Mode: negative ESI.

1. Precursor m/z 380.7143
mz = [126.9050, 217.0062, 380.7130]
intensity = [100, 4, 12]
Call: Reads as inorganic or metal-containing ion. This scan alone may not settle the call. Observed at 0.7 min.

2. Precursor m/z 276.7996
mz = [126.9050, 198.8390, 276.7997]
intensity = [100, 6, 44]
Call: Reads as inorganic or metal-containing ion. This scan alone may not settle the call. Observed at 0.7 min.

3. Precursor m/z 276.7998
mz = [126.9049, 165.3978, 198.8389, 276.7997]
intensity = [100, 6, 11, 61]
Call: Reads as inorganic or metal-containing ion. This scan alone may not settle the call. Observed at 0.7 min.

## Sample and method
Organism or sample type: Asparagopsis taxiformis
MS platform: Bruker timsTOF
Study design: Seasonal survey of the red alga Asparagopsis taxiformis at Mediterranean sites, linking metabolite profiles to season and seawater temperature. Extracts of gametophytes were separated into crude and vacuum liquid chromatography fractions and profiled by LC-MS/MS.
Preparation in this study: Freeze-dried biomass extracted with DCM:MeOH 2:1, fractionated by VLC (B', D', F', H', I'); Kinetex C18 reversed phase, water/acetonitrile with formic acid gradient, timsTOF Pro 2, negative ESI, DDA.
Material: gametophyte thalli
Run details: season: no; sample source: sample; year: no
Project: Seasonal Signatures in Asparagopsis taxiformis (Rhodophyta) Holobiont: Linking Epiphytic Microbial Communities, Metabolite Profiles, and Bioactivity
